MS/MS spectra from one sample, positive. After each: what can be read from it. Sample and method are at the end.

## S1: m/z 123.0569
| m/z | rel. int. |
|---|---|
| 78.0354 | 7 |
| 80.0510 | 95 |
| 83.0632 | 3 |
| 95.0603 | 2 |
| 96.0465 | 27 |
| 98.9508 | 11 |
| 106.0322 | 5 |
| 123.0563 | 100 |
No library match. No formula scored well. Precursor loses HCN to 96.0465, HNCO to 80.0510. tR 4.7 min.

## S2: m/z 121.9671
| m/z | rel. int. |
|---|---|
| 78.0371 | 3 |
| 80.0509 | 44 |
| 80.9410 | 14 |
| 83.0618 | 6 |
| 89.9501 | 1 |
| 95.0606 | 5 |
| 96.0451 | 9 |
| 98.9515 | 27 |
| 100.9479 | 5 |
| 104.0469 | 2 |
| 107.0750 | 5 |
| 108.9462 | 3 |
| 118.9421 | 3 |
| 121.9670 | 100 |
Reads as inorganic or metal-containing ion. A better scan would help confirm this. tR 5.2 min.

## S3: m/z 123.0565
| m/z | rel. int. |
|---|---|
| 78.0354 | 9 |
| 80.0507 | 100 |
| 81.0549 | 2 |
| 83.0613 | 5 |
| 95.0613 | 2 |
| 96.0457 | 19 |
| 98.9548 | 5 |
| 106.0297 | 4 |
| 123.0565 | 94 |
[M+H]+ of C6H6N2O, probably Nicotinamide, NC(=O)c1cccnc1. Likely class: Pyridines and derivatives. tR 4.7 min.
Structure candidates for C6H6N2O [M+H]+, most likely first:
- Nicotinamide, NC(=O)c1cccnc1 (89%)
- none of these (11%)
Assigned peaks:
- 78.0354: C5H4N+ loss of CH3NO
- 80.0507: C5H6N+ loss of HNCO
- 96.0457: C5H6NO+ loss of HCN
- 123.0565: C6H7N2O+ (precursor)

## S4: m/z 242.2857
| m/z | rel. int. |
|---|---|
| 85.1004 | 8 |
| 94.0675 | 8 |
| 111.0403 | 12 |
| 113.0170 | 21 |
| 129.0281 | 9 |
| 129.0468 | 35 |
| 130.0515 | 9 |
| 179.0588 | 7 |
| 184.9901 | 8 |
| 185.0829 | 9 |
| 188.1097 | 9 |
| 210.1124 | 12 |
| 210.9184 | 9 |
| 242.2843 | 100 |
Best ion formula, uncertain: C16H36N+. A better scan would help confirm this. tR 5.1 min.

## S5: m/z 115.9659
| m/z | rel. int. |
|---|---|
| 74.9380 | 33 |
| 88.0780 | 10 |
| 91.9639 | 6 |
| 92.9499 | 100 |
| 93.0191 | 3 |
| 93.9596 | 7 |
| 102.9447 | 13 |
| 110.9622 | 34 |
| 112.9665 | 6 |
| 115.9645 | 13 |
Reads as inorganic or metal-containing ion. tR 4.8 min.

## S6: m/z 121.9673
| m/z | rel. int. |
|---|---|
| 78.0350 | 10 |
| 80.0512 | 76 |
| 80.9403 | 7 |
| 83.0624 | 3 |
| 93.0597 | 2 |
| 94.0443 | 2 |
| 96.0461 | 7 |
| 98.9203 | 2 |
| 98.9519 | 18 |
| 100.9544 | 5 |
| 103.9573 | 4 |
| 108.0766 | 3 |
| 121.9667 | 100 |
Reads as inorganic or metal-containing ion. A better scan would help confirm this. tR 5.2 min.

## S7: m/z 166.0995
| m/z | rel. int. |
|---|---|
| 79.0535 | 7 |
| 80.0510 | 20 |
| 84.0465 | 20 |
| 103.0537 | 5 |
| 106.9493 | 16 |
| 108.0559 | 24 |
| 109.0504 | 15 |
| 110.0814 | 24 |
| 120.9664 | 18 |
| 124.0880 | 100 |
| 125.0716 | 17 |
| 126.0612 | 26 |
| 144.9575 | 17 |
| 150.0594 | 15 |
Ion C8H12N3O+, likely [M+H]+ of C8H11N3O; structure open. A better scan would help confirm this. tR 4.9 min.
Assigned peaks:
- 79.0535: C6H7+ loss of C2H5N3O
- 80.0510: C5H6N+ loss of C3H6N2O
- 108.0559: C5H6N3+ loss of C3H6O
- 124.0880: C6H10N3+ loss of C2H2O
- 125.0716: C6H9N2O+ loss of C2H3N

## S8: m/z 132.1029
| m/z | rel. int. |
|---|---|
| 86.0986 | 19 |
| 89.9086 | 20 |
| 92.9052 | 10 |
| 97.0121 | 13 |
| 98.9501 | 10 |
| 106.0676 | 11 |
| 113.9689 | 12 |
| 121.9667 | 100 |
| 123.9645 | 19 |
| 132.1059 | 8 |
Ion formula C6H14NO2+; adduct and structure open. A better scan would help confirm this. Much of the strong signal is not assigned to this ion. tR 4.8 min.

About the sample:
Mass spectrometer: maXis
Sample: run type: blank
Project: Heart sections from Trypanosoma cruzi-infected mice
